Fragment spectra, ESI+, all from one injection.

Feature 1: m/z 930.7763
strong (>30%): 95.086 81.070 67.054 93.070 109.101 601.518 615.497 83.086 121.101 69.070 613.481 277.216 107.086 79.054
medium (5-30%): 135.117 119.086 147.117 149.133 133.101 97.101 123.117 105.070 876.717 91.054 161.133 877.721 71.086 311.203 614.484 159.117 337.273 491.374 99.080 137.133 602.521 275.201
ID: Ion C57H104NO8+, likely [M+NH4]+ of C57H100O8; structure open. Confidence 0.87. Eluted at 708 s.
Assigned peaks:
67.054 = C5H7+
69.070 = C5H9+
71.086 = C5H11+
79.054 = C6H7+
81.070 = C6H9+
83.086 = C6H11+
91.054 = C7H7+
93.070 = C7H9+
95.086 = C7H11+
97.101 = C7H13+
99.080 = C6H11O+
105.070 = C8H9+
107.086 = C8H11+
109.101 = C8H13+
119.086 = C9H11+
121.101 = C9H13+
123.117 = C9H15+
133.101 = C10H13+
135.117 = C10H15+
137.133 = C10H17+
147.117 = C11H15+
149.133 = C11H17+
159.117 = C12H15+
161.133 = C12H17+
275.201 = C18H27O2+
277.216 = C18H29O2+
337.273 = C21H37O3+
491.374 = C30H51O5+
601.518 = C39H69O4+
613.481 = C39H65O5+
615.497 = C39H67O5+

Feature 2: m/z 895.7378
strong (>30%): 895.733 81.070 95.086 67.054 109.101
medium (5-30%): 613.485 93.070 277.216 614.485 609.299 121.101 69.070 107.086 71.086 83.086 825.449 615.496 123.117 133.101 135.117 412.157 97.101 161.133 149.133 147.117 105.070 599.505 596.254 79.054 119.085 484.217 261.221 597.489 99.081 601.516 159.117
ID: Ion formula probably C55H100NaO7+. Eluted at 709 s.
Assigned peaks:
67.054 = C5H7+
69.070 = C5H9+
71.086 = C5H11+
79.054 = C6H7+
81.070 = C6H9+
83.086 = C6H11+
93.070 = C7H9+
95.086 = C7H11+
97.101 = C7H13+
99.081 = C6H11O+
105.070 = C8H9+
107.086 = C8H11+
109.101 = C8H13+
119.085 = C9H11+
121.101 = C9H13+
123.117 = C9H15+
133.101 = C10H13+
135.117 = C10H15+
147.117 = C11H15+
149.133 = C11H17+
159.117 = C12H15+
161.133 = C12H17+
261.221 = C18H29O+
277.216 = C18H29O2+
597.489 = C39H65O4+
599.505 = C39H67O4+
601.516 = C37H70NaO4+
613.485 = C39H65O5+
895.733 = C55H100NaO7+ precursor

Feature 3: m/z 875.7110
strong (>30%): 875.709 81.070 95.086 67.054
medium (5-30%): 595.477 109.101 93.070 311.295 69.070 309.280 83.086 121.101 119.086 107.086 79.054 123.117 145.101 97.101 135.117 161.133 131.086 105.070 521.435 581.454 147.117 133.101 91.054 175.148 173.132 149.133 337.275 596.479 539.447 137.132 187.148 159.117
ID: By mass alone: 173.132 C13H17+, 161.133 C12H17+, 159.117 C12H15+, 149.133 C11H17+, 147.117 C11H15+, 145.101 C11H13+, 137.132 C10H17+, 135.117 C10H15+, 133.101 C10H13+, 131.086 C10H11+, 123.117 C9H15+, 121.101 C9H13+, 119.086 C9H11+, 109.101 C8H13+, 107.086 C8H11+, 105.070 C8H9+, 97.101 C7H13+, 95.086 C7H11+, 93.070 C7H9+, 91.054 C7H7+, 83.086 C6H11+, 81.070 C6H9+, 79.054 C6H7+, 69.070 C5H9+, 67.054 C5H7+. Commonly read as 91.054 (benzyl or tropylium), though other structures fit. Formula: undetermined. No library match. Eluted at 710 s.

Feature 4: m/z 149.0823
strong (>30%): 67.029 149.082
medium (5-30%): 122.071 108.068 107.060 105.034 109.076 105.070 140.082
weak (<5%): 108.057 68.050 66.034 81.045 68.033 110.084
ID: Ion C7H9N4+, likely [M+H]+ of C7H8N4; structure open. Confidence 0.80. Eluted at 711 s.
Assigned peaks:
67.029 = C3H3N2+
107.060 = C6H7N2+
108.057 = C5H6N3+
108.068 = C6H8N2+•
109.076 = C6H9N2+
122.071 = C6H8N3+
149.082 = C7H9N4+ precursor
Possible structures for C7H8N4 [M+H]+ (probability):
(4,6-Dimethylpyrimidin-2-yl)cyanamide, Cc1cc(C)nc(NC#N)n1: 18%
(2,6-dimethylpyrimidin-4-yl)cyanamide, Cc1cc(NC#N)nc(C)n1: 10%
5,7-dimethyl-[1,2,4]triazolo[1,5-a]pyrimidine, Cc1cc(C)n2ncnc2n1: 6%
something else: 66%

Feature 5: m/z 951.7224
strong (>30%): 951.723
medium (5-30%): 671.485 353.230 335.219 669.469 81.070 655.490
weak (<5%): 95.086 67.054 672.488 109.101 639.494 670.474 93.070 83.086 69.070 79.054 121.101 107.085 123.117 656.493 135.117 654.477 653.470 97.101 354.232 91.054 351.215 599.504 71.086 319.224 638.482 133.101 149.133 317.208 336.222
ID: Ion formula probably C57H100NaO9+. Eluted at 713 s.
Assigned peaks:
67.054 = C5H7+
69.070 = C5H9+
71.086 = C5H11+
79.054 = C6H7+
81.070 = C6H9+
83.086 = C6H11+
91.054 = C7H7+
93.070 = C7H9+
95.086 = C7H11+
97.101 = C7H13+
107.085 = C8H11+
109.101 = C8H13+
121.101 = C9H13+
123.117 = C9H15+
133.101 = C10H13+
135.117 = C10H15+
149.133 = C11H17+
317.208 = C18H30NaO3+
319.224 = C18H32NaO3+
335.219 = C18H32NaO4+
351.215 = C18H32NaO5+
353.230 = C18H34NaO5+
599.504 = C39H67O4+
639.494 = C39H68NaO5+
655.490 = C39H68NaO6+
669.469 = C39H66NaO7+
671.485 = C39H68NaO7+
951.723 = C57H100NaO9+ precursor

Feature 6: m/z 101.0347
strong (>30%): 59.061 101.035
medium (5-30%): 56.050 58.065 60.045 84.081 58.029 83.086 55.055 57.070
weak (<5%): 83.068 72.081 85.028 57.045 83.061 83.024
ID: Ion C3H5N2O2+, likely [M+H]+ of C3H4N2O2; structure open. Much of the strong signal is not assigned to this ion. Eluted at 713 s.

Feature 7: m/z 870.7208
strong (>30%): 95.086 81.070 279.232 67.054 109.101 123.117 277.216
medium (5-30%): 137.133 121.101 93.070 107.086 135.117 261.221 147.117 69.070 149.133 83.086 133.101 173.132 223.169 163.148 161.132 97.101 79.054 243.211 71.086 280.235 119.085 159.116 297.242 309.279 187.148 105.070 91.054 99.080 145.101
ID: By mass alone: 173.132 C13H17+, 163.148 C12H19+, 161.132 C12H17+, 159.116 C12H15+, 149.133 C11H17+, 147.117 C11H15+, 145.101 C11H13+, 137.133 C10H17+, 135.117 C10H15+, 133.101 C10H13+, 123.117 C9H15+, 121.101 C9H13+, 119.085 C9H11+, 109.101 C8H13+, 107.086 C8H11+, 105.070 C8H9+, 99.080 C6H11O+, 97.101 C7H13+, 95.086 C7H11+, 93.070 C7H9+, 91.054 C7H7+, 83.086 C6H11+, 81.070 C6H9+, 79.054 C6H7+, 71.086 C5H11+, 69.070 C5H9+, 67.054 C5H7+. Formula: undetermined. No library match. Eluted at 714 s.

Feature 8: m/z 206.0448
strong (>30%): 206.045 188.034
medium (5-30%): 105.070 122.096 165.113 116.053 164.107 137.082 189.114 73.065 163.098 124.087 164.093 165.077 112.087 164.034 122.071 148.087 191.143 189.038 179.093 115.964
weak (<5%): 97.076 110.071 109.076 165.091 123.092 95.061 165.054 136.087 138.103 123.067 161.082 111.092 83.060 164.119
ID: Ion formula probably C10H8NO4+. This scan alone may not settle the call. Eluted at 715 s.

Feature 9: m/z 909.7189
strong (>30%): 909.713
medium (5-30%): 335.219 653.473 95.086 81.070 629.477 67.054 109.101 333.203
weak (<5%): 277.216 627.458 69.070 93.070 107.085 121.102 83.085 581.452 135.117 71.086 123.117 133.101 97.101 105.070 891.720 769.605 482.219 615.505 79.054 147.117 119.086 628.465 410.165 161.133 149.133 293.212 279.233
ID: Ion formula probably C55H98NaO8+. Eluted at 716 s.
Assigned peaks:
67.054 = C5H7+
69.070 = C5H9+
71.086 = C5H11+
79.054 = C6H7+
81.070 = C6H9+
83.085 = C6H11+
93.070 = C7H9+
95.086 = C7H11+
97.101 = C7H13+
105.070 = C8H9+
107.085 = C8H11+
109.101 = C8H13+
119.086 = C9H11+
121.102 = C9H13+
123.117 = C9H15+
133.101 = C10H13+
135.117 = C10H15+
147.117 = C11H15+
149.133 = C11H17+
161.133 = C12H17+
277.216 = C18H29O2+
279.233 = C18H31O2+
293.212 = C18H29O3+
333.203 = C18H30NaO4+
335.219 = C18H32NaO4+
581.452 = C36H62NaO4+
627.458 = C37H64NaO6+
909.713 = C55H98NaO8+ precursor

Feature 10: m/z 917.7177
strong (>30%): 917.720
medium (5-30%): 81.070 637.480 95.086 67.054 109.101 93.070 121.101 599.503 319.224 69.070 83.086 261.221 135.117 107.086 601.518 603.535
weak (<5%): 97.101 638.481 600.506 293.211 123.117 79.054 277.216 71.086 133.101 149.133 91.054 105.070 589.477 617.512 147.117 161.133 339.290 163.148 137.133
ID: Ion formula probably C57H98NaO7+. Eluted at 716 s.
Assigned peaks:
67.054 = C5H7+
69.070 = C5H9+
71.086 = C5H11+
79.054 = C6H7+
81.070 = C6H9+
83.086 = C6H11+
91.054 = C7H7+
93.070 = C7H9+
95.086 = C7H11+
97.101 = C7H13+
105.070 = C8H9+
107.086 = C8H11+
109.101 = C8H13+
121.101 = C9H13+
123.117 = C9H15+
133.101 = C10H13+
135.117 = C10H15+
137.133 = C10H17+
147.117 = C11H15+
149.133 = C11H17+
161.133 = C12H17+
163.148 = C12H19+
261.221 = C18H29O+
277.216 = C18H29O2+
293.211 = C18H29O3+
319.224 = C18H32NaO3+
339.290 = C21H39O3+
599.503 = C39H67O4+
603.535 = C39H71O4+
637.480 = C39H66NaO5+
917.720 = C57H98NaO7+ precursor

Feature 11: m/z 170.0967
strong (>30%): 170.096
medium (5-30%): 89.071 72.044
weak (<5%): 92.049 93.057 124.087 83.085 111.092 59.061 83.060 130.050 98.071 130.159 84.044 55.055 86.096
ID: Composition C12H12N+; not identified further. Eluted at 719 s.

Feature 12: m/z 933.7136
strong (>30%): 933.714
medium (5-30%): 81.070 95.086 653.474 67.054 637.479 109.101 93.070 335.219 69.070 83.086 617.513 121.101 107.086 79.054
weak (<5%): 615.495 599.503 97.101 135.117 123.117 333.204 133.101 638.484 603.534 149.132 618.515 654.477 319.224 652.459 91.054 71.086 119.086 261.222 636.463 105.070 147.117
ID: Ion formula probably C57H98NaO8+. Eluted at 719 s.
Assigned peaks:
67.054 = C5H7+
69.070 = C5H9+
71.086 = C5H11+
79.054 = C6H7+
81.070 = C6H9+
83.086 = C6H11+
91.054 = C7H7+
93.070 = C7H9+
95.086 = C7H11+
97.101 = C7H13+
105.070 = C8H9+
107.086 = C8H11+
109.101 = C8H13+
119.086 = C9H11+
121.101 = C9H13+
123.117 = C9H15+
133.101 = C10H13+
135.117 = C10H15+
147.117 = C11H15+
149.132 = C11H17+
261.222 = C18H29O+
319.224 = C18H32NaO3+
333.204 = C18H30NaO4+
335.219 = C18H32NaO4+
615.495 = C37H68NaO5+
637.479 = C39H66NaO5+
653.474 = C39H66NaO6+
933.714 = C57H98NaO8+ precursor

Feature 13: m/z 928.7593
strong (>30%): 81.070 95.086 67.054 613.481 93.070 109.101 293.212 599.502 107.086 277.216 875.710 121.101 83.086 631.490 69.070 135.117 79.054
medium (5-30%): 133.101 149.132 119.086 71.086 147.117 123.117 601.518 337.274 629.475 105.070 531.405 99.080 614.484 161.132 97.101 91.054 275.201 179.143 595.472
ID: Ion formula probably C57H102NO8+. Eluted at 720 s.
Assigned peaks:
67.054 = C5H7+
69.070 = C5H9+
71.086 = C5H11+
79.054 = C6H7+
81.070 = C6H9+
83.086 = C6H11+
91.054 = C7H7+
93.070 = C7H9+
95.086 = C7H11+
97.101 = C7H13+
99.080 = C6H11O+
105.070 = C8H9+
107.086 = C8H11+
109.101 = C8H13+
119.086 = C9H11+
121.101 = C9H13+
123.117 = C9H15+
133.101 = C10H13+
135.117 = C10H15+
147.117 = C11H15+
149.132 = C11H17+
161.132 = C12H17+
179.143 = C12H19O+
275.201 = C18H27O2+
277.216 = C18H29O2+
293.212 = C18H29O3+
337.274 = C21H37O3+
531.405 = C33H55O5+
595.472 = C39H63O4+
599.502 = C39H67O4+
601.518 = C39H69O4+
613.481 = C39H65O5+
875.710 = C57H95O6+

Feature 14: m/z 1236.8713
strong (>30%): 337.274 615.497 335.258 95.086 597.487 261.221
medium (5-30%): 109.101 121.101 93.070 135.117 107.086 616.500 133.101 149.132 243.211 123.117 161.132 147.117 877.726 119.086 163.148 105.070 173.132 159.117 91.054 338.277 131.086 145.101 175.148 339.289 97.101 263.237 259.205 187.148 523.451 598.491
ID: By mass alone: 173.132 C13H17+, 163.148 C12H19+, 161.132 C12H17+, 159.117 C12H15+, 149.132 C11H17+, 147.117 C11H15+, 145.101 C11H13+, 135.117 C10H15+, 133.101 C10H13+, 131.086 C10H11+, 123.117 C9H15+, 121.101 C9H13+, 119.086 C9H11+, 109.101 C8H13+, 107.086 C8H11+, 105.070 C8H9+, 97.101 C7H13+, 95.086 C7H11+, 93.070 C7H9+, 91.054 C7H7+. Formula: undetermined. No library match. Eluted at 720 s.

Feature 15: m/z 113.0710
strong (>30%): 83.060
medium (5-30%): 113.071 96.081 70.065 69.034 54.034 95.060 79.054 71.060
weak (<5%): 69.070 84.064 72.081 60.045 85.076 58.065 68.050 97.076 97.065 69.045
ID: Ion C5H9N2O+, likely [M+H]+ of C5H8N2O; structure open. Confidence 0.75. Eluted at 721 s.
Assigned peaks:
54.034 = C3H4N+
69.034 = C4H5O+
70.065 = C4H8N+
71.060 = C3H7N2+
83.060 = C4H7N2+
95.060 = C5H7N2+
113.071 = C5H9N2O+ precursor

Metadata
Species: Alternaria
MS platform: Q Exactive
Material: fungal culture extract
Method: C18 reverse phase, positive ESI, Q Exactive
Extract: ethyl acetate
Time: 3 weeks
Data set: Chemical and Genetic Fungal Diversity
Keywords: LCMS, ALTERNARIA
